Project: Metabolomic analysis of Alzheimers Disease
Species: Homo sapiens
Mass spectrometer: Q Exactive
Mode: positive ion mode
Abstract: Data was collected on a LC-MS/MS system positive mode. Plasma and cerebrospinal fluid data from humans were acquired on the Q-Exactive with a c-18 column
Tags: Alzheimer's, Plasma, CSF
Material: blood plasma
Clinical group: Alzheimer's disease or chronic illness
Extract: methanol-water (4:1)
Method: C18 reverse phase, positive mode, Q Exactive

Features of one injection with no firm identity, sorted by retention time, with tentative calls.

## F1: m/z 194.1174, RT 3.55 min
58.066 17 C3H8N+
107.049 3 C7H7O+ loss of C4H9NO
111.968 5
121.089 1
129.979 3
135.044 64 C8H7O2+ loss of C3H9N
148.112 2
194.117 100 C11H16NO2+ precursor
Annotation: Tentatively (4-carboxyphenyl)methyl-trimethylazanium, C[N+](C)(C)Cc1ccc(C(=O)O)cc1 (C11H16NO2, [M]+). Confidence 0.58.
Possible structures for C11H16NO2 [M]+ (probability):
(4-carboxyphenyl)methyl-trimethylazanium, C[N+](C)(C)Cc1ccc(C(=O)O)cc1, p=58%
(3-carboxyphenyl)methyl-trimethylazanium, C[N+](C)(C)Cc1cccc(C(=O)O)c1, p=6%
none of these, p=36%

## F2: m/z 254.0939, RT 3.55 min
140.026 12 C7H7ClN+
147.068 7
164.026 31 C9H7ClN+ loss of C4H10O2
165.034 3
182.037 100 C9H9ClNO+ loss of C4H8O
254.094 39 C13H17ClNO2+ precursor
Annotation: Ion formula probably C13H17ClNO2+. Confidence 0.70.

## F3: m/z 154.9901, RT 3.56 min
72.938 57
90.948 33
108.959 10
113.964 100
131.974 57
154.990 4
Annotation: Likely inorganic or metal-containing ion. Confidence 0.80.

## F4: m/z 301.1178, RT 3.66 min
109.101 3
140.144 3
173.117 2
210.092 4
212.094 4
213.102 3
226.073 4
227.118 17 C14H15N2O+ loss of C2H2O3
240.088 9
241.097 31 C14H13N2O2+ loss of C2H4O2
255.112 100 C15H15N2O2+ loss of CH2O2
257.128 3
283.107 37 C16H15N2O3+ loss of H2O
301.118 12 C16H17N2O4+ precursor
Annotation: Likely formula C16H16N2O4 ([M+H]+, ion C16H17N2O4+). Confidence 0.85.
Possible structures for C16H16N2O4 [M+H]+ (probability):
C=CC1=C(C)C(=CC2=C(C)C(=CCC(=O)O)C(=O)N2)NC1=O (in silico), p=5%
C=CC1=C(C)C(=O)NC1=CC1=C(C)C(=CCC(=O)O)C(=O)N1 (in silico), p=5%
none of these, p=90%

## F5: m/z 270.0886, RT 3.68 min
55.055 2
58.029 13 C2H4NO+
70.066 4 C4H8N+
73.065 2
86.024 19 C3H4NO2+
88.076 11 C4H10NO+
104.035 24 C3H6NO3+
125.015 3
138.011 4 C7H5ClN+
138.995 8 C7H4ClO+
146.060 2
162.054 3
180.021 9 C9H7ClNO+ loss of C4H10O2
181.029 2
198.031 100 C9H9ClNO2+ loss of C4H8O
210.185 15
252.079 2
270.089 54 C13H17ClNO3+ precursor
Annotation: Ion formula probably C13H17ClNO3+. Confidence 0.66.

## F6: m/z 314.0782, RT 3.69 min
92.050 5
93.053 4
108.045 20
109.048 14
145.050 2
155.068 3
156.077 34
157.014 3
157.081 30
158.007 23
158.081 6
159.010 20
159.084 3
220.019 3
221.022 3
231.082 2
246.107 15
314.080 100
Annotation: By mass alone: 156.077 C6H10N3O2+, 145.050 C6H9O4+, 108.045 C6H6NO+, 92.050 C6H6N+. No formula scored well. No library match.

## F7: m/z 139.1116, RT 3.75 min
55.055 10 C4H7+ loss of C5H8O
56.966 100
67.055 8 C5H7+ loss of C4H8O
69.071 29 C5H9+ loss of C4H6O
72.938 6
79.055 9 C6H7+ loss of C3H8O
81.070 24 C6H9+ loss of C3H6O
83.050 8 C5H7O+ loss of C4H8
93.070 26 C7H9+ loss of C2H6O
95.086 25 C7H11+ loss of C2H4O
97.065 10 C6H9O+ loss of C3H6
97.102 6 C7H13+ loss of C2H2O
97.992 5
113.964 8
116.002 4
121.101 29 C9H13+ loss of H2O
131.974 5
139.112 62 C9H15O+ precursor
Annotation: Composition C9H15O+; not identified further. Confidence 1.00.
Possible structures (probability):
Trans,cis-2,6-Nonadienal, CCC=CCCC=CC=O as [M+H]+, p=10%
4-Hydroxynonenal, CCCCCC(O)C=CC=O as [M+H-H2O]+, p=5%
2-prop-2-enylcyclohexan-1-one, C=CCC1CCCCC1=O as [M+H]+, p=3%
none of these, p=82%

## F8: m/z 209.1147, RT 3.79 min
67.055 6 C5H7+
81.071 10 C6H9+
84.960 17
91.055 6 C7H7+
93.070 11 C7H9+
97.065 8 C6H9O+
107.086 8 C8H11+
121.101 5 C9H13+ loss of CH5NaO3
125.096 8 C8H13O+ loss of C2H5NaO2
131.085 8 C10H11+ loss of H7NaO3
133.101 16 C10H13+ loss of H5NaO3
143.996 5
145.101 5
149.096 5 C10H13O+ loss of H5NaO2
149.133 7
173.132 9
181.122 6
209.115 100 C10H18NaO3+ precursor
Annotation: Ion formula probably C10H18NaO3+. Another ion of the same compound would help confirm this. Confidence 0.68.

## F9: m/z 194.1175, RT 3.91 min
58.066 20 C3H8N+
107.050 4 C7H7O+ loss of C4H9NO
111.969 5
129.979 3
135.044 67 C8H7O2+ loss of C3H9N
194.117 100 C11H16NO2+ precursor
Annotation: Tentatively (4-carboxyphenyl)methyl-trimethylazanium, C[N+](C)(C)Cc1ccc(C(=O)O)cc1 (C11H16NO2, [M]+). Confidence 0.58.
Possible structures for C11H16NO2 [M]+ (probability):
(4-carboxyphenyl)methyl-trimethylazanium, C[N+](C)(C)Cc1ccc(C(=O)O)cc1, p=58%
(3-carboxyphenyl)methyl-trimethylazanium, C[N+](C)(C)Cc1cccc(C(=O)O)c1, p=6%
none of these, p=36%

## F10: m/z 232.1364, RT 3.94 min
55.019 7 C3H3O+
55.055 9 C4H7+
58.996 21 C2H3S+
67.055 41 C5H7+
69.071 42 C5H9+
76.022 19 C2H6NS+
86.990 21 C3H3OS+
87.027 48 C4H7S+
101.042 16 C5H9S+
105.001 14 C3H5O2S+
109.101 38 C8H13+
116.053 12 C5H10NS+
128.143 100 C8H18N+
143.089 7 C8H15S+ loss of C3H7NO2
169.104 6 C10H17S+ loss of CH5NO2
186.131 45 C10H20NS+ loss of CH2O2
215.110 90 C11H19O2S+ loss of NH3
232.136 64 C11H22NO2S+ precursor
Annotation: [M+H]+ of C11H21NO2S, probably 2-heptyl-1,3-thiazolidine-4-carboxylic acid, CCCCCCCC1NC(C(=O)O)CS1. Class: Carboxylic acids and derivatives. Confidence 0.71.
Possible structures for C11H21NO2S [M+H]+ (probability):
2-heptyl-1,3-thiazolidine-4-carboxylic acid, CCCCCCCC1NC(C(=O)O)CS1, p=71%
2-heptan-3-yl-1,3-thiazolidine-4-carboxylic acid, CCCCC(CC)C1NC(C(=O)O)CS1, p=3%
none of these, p=26%

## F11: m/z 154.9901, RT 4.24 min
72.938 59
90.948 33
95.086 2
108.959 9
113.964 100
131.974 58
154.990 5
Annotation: Likely inorganic or metal-containing ion. Confidence 0.80.

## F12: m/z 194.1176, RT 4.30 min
58.066 18 C3H8N+
107.049 5 C7H7O+ loss of C4H9NO
111.969 6
129.979 3
135.044 62 C8H7O2+ loss of C3H9N
194.117 100 C11H16NO2+ precursor
Annotation: Tentatively (4-carboxyphenyl)methyl-trimethylazanium, C[N+](C)(C)Cc1ccc(C(=O)O)cc1 (C11H16NO2, [M]+). Confidence 0.58.
Possible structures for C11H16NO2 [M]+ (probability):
(4-carboxyphenyl)methyl-trimethylazanium, C[N+](C)(C)Cc1ccc(C(=O)O)cc1, p=58%
(3-carboxyphenyl)methyl-trimethylazanium, C[N+](C)(C)Cc1cccc(C(=O)O)c1, p=6%
none of these, p=36%

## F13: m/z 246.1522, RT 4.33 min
55.055 14 C4H7+
57.071 10 C4H9+
58.996 21 C2H3S+
67.055 31 C5H7+
69.071 38 C5H9+
76.022 21 C2H6NS+
81.070 62 C6H9+
83.086 23 C6H11+
86.990 21 C3H3OS+
87.027 51 C4H7S+
101.042 22 C5H9S+
105.001 14 C3H5O2S+
116.053 14 C5H10NS+
123.117 13 C9H15+
142.159 100 C9H20N+
200.147 44 C11H22NS+ loss of CH2O2
229.126 89 C12H21O2S+ loss of NH3
246.152 76 C12H24NO2S+ precursor
Annotation: [M+H]+ of C12H23NO2S, probably 2-octyl-1,3-thiazolidine-4-carboxylic acid, CCCCCCCCC1NC(C(=O)O)CS1. Class: Carboxylic acids and derivatives. Confidence 0.70.
Possible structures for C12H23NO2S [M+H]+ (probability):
2-octyl-1,3-thiazolidine-4-carboxylic acid, CCCCCCCCC1NC(C(=O)O)CS1, p=70%
none of these, p=30%

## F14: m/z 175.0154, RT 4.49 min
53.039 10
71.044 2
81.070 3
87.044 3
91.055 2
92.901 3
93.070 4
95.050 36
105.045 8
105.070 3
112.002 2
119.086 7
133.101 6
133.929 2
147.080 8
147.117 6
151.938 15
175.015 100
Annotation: Ion formula probably C6H8O4P+. The call may need more than this one scan.

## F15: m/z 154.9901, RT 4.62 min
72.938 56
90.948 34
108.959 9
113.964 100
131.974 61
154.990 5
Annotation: Likely inorganic or metal-containing ion. Confidence 0.80.

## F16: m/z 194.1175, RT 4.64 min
58.066 19 C3H8N+
107.049 4 C7H7O+ loss of C4H9NO
111.969 5
129.979 3
135.044 62 C8H7O2+ loss of C3H9N
194.118 100 C11H16NO2+ precursor
Annotation: Tentatively (4-carboxyphenyl)methyl-trimethylazanium, C[N+](C)(C)Cc1ccc(C(=O)O)cc1 (C11H16NO2, [M]+). Confidence 0.58.
Possible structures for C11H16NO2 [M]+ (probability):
(4-carboxyphenyl)methyl-trimethylazanium, C[N+](C)(C)Cc1ccc(C(=O)O)cc1, p=58%
(3-carboxyphenyl)methyl-trimethylazanium, C[N+](C)(C)Cc1cccc(C(=O)O)c1, p=6%
none of these, p=36%

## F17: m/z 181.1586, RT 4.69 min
55.055 25 C4H7+
67.055 12 C5H7+
69.071 26 C5H9+
81.070 28 C6H9+
83.086 44 C6H11+ loss of C6H10O
93.070 21 C7H9+ loss of C5H12O
95.086 18 C7H11+ loss of C5H10O
97.065 9 C6H9O+ loss of C6H12
97.102 22 C7H13+ loss of C5H8O
107.086 31 C8H11+ loss of C4H10O
109.101 13 C8H13+ loss of C4H8O
111.081 10 C7H11O+ loss of C5H10
116.972 100
121.101 21 C9H13+ loss of C3H8O
135.008 12
139.988 29
163.148 55 C12H19+ loss of H2O
181.159 78 C12H21O+ precursor
Annotation: Composition C12H21O+; not identified further. Confidence 1.00.

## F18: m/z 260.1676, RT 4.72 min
55.055 17 C4H7+
58.996 19 C2H3S+
67.055 22 C5H7+
69.071 28 C5H9+
76.022 24 C2H6NS+
81.070 56 C6H9+
83.086 30 C6H11+
86.991 16 C3H3OS+
87.027 42 C4H7S+
95.086 52 C7H11+
97.101 14 C7H13+
101.042 24 C5H9S+
105.001 11 C3H5O2S+
116.053 13 C5H10NS+
156.175 100 C10H22N+
214.162 52 C12H24NS+ loss of CH2O2
243.141 84 C13H23O2S+ loss of NH3
260.168 88 C13H26NO2S+ precursor
Annotation: Tentatively 2-nonyl-1,3-thiazolidine-4-carboxylic acid, CCCCCCCCCC1NC(C(=O)O)CS1 (C13H25NO2S, [M+H]+). Confidence 0.58.
Possible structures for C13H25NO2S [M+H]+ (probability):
2-nonyl-1,3-thiazolidine-4-carboxylic acid, CCCCCCCCCC1NC(C(=O)O)CS1, p=58%
none of these, p=42%

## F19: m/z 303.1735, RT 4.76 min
57.071 10 C4H9+
69.071 20 C5H9+
81.071 16 C6H9+
83.086 15 C6H11+
87.027 17 C4H7S+
112.040 18 C5H6NO2+
116.017 21 C4H6NOS+
116.053 22 C5H10NS+
130.050 18 C5H8NO3+
142.159 48 C9H20N+
154.159 10 C10H20N+
157.104 12 C9H17S+
162.022 17 C5H8NO3S+
183.120 13 C11H19S+
200.147 100 C11H22NS+
200.165 79 C11H22NO2+
286.147 38 C14H24NO3S+ loss of NH3
303.173 61 C14H27N2O3S+ precursor
Annotation: Likely 2-[(2-octyl-1,3-thiazolidine-4-carbonyl)amino]acetic acid, CCCCCCCCC1NC(C(=O)NCC(=O)O)CS1 or a close isomer (C14H26N2O3S, [M+H]+). Confidence 0.72.
Possible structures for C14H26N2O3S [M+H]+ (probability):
2-[(2-octyl-1,3-thiazolidine-4-carbonyl)amino]acetic acid, CCCCCCCCC1NC(C(=O)NCC(=O)O)CS1, p=72%
none of these, p=28%

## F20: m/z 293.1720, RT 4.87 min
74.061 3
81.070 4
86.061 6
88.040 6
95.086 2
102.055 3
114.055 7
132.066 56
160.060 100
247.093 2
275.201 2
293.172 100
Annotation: Ion formula probably C15H26NaO4+. The call may need more than this one scan. Much of the strong signal is not assigned to this ion.

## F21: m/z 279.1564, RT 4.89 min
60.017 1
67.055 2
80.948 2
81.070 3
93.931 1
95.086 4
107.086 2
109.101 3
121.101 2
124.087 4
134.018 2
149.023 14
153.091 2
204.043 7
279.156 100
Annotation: Ion formula probably C14H24NaO4+. A better scan would help confirm this.

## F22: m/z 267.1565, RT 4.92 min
67.055 9 C5H7+
69.071 11 C5H9+
71.050 7 C4H7O+
79.055 8 C6H7+
81.070 28 C6H9+
83.086 7 C6H11+
85.065 8 C5H9O+
93.070 23 C7H9+
95.086 23 C7H11+
97.065 10 C6H9O+
107.086 14 C8H11+
109.102 10 C8H13+
121.101 13 C9H13+
133.101 13 C10H13+
135.117 12 C10H15+
147.117 11 C11H15+
249.185 31
267.156 100 C13H24NaO4+ precursor
Annotation: Likely formula C13H24O4 ([M+Na]+, ion C13H24NaO4+). Class: Fatty Acyls. Confidence 0.82.
Possible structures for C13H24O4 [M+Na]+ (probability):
Brassylic acid, O=C(O)CCCCCCCCCCCC(=O)O, p=13%
12-methoxy-12-oxododecanoic acid, COC(=O)CCCCCCCCCCC(=O)O, p=5%
none of these, p=82%

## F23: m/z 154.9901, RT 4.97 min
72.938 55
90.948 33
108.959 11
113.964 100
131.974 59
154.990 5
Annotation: Likely inorganic or metal-containing ion. Confidence 0.80.

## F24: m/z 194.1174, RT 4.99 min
58.066 19 C3H8N+
107.049 4 C7H7O+ loss of C4H9NO
111.969 5
129.979 4
135.044 60 C8H7O2+ loss of C3H9N
194.118 100 C11H16NO2+ precursor
Annotation: Tentatively (4-carboxyphenyl)methyl-trimethylazanium, C[N+](C)(C)Cc1ccc(C(=O)O)cc1 (C11H16NO2, [M]+). Confidence 0.58.
Possible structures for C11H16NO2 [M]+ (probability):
(4-carboxyphenyl)methyl-trimethylazanium, C[N+](C)(C)Cc1ccc(C(=O)O)cc1, p=58%
(3-carboxyphenyl)methyl-trimethylazanium, C[N+](C)(C)Cc1cccc(C(=O)O)c1, p=6%
none of these, p=36%

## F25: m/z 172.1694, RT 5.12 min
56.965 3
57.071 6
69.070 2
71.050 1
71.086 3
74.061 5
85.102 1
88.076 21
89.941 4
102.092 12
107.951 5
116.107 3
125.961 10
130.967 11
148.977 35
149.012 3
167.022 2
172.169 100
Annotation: Likely formula C10H21NO ([M+H]+, ion C10H22NO+).
